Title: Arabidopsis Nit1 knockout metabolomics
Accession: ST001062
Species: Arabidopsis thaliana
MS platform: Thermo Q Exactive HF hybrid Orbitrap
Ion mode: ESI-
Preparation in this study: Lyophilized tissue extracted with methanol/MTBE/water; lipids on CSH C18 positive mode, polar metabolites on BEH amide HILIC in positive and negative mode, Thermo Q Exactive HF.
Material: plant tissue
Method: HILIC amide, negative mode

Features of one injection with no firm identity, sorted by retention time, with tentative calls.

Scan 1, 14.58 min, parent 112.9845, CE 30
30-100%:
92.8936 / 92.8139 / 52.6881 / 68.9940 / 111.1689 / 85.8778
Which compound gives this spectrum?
The ion is C2F3O2-. This scan alone may not settle the call. Much of the strong signal is not assigned to this ion.

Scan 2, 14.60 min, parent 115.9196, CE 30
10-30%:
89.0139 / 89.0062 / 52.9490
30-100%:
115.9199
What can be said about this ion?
Reads as inorganic or metal-containing ion. This scan alone may not settle the call. Estimated probability 0.78.

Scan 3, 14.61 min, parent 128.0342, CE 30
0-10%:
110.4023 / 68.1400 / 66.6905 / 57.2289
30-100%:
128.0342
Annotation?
Tentative composition C5H6NO3-. This scan alone may not settle the call.

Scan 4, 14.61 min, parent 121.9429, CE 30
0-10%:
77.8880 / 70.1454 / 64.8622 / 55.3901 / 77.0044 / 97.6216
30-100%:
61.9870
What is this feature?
Reads as inorganic or metal-containing ion. This scan alone may not settle the call. Estimated probability 0.77.

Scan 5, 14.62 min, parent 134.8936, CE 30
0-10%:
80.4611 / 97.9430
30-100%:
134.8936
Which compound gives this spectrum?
Reads as inorganic or metal-containing ion. This scan alone may not settle the call. Estimated probability 0.76.

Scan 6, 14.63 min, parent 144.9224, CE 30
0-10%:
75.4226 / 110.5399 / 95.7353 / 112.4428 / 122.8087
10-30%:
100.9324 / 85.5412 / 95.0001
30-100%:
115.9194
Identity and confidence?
Reads as inorganic or metal-containing ion. This scan alone may not settle the call. Estimated probability 0.78.

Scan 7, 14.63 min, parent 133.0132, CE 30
10-30%:
133.0137 [C4H5O5- (precursor)] / 107.9233 / 130.0974
30-100%:
115.0025 [C4H3O4- (H2O lost)] / 71.0125 [C3H3O2- (CH2O3 lost)]
Identity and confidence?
Tentative composition C4H5O5-. Estimated probability 0.81.

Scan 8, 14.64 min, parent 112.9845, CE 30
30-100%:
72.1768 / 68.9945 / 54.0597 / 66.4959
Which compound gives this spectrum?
The ion is C2F3O2-. This scan alone may not settle the call. Much of the strong signal is not assigned to this ion.

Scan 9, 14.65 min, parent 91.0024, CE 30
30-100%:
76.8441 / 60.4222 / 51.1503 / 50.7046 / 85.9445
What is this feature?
Reads as inorganic or metal-containing ion. This scan alone may not settle the call. Estimated probability 0.78.

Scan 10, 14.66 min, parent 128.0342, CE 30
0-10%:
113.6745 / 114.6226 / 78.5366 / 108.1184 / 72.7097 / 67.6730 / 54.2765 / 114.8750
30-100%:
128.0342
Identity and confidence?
Tentative composition C5H6NO3-. This scan alone may not settle the call.

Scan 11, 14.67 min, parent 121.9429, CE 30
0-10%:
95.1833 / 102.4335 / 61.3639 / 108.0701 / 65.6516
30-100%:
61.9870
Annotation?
Reads as inorganic or metal-containing ion. This scan alone may not settle the call. Estimated probability 0.77.

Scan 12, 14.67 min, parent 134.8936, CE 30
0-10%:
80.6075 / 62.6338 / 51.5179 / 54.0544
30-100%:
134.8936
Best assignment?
Reads as inorganic or metal-containing ion. This scan alone may not settle the call. Estimated probability 0.77.

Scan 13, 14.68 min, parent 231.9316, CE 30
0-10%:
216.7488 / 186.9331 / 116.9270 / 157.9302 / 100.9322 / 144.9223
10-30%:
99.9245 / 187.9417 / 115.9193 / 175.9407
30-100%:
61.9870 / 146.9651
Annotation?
Reads as inorganic or metal-containing ion. Estimated probability 0.80.

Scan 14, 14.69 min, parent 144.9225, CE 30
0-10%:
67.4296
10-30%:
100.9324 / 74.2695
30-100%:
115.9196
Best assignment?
Reads as inorganic or metal-containing ion. Estimated probability 0.80.

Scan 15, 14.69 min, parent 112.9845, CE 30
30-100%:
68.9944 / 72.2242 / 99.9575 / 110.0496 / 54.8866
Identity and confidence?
The ion is C2F3O2-. This scan alone may not settle the call. Much of the strong signal is not assigned to this ion.

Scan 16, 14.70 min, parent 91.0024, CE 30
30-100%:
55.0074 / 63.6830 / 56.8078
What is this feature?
Reads as inorganic or metal-containing ion. This scan alone may not settle the call. Estimated probability 0.78.

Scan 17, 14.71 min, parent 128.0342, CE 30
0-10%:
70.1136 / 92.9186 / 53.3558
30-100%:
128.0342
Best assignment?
Tentative composition C5H6NO3-. This scan alone may not settle the call.

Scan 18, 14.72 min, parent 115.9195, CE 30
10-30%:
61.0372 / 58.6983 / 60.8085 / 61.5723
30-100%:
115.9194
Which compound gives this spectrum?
Reads as inorganic or metal-containing ion. This scan alone may not settle the call. Estimated probability 0.77.

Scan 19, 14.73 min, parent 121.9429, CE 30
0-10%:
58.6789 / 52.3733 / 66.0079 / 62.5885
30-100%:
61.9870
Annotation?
Reads as inorganic or metal-containing ion. This scan alone may not settle the call. Estimated probability 0.78.

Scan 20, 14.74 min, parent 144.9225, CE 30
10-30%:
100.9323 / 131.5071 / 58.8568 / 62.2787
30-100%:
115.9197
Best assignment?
Reads as inorganic or metal-containing ion. Estimated probability 0.80.

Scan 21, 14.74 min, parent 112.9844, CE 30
30-100%:
68.9943 [CF3- (CO2 lost)] / 52.9853
What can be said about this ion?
[M-H]- of C2HF3O2, probably Trifluoroacetic acid, O=C(O)C(F)(F)F. This scan alone may not settle the call. Estimated probability 0.74.
Chance of each structure for C2HF3O2 [M-H]-: Trifluoroacetic acid, O=C(O)C(F)(F)F, p=74% | something else, p=26%

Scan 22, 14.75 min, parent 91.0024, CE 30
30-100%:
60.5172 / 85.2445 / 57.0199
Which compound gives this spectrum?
Reads as inorganic or metal-containing ion. This scan alone may not settle the call. Estimated probability 0.78.

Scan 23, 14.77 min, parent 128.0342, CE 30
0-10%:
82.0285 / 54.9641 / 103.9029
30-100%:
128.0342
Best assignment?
Tentative composition C5H6NO3-.

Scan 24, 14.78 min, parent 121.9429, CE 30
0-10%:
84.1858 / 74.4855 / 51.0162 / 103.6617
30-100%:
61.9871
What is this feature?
Reads as inorganic or metal-containing ion. This scan alone may not settle the call. Estimated probability 0.78.

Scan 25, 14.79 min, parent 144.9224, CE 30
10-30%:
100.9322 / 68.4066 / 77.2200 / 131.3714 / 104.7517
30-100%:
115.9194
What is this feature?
Reads as inorganic or metal-containing ion. Estimated probability 0.80.
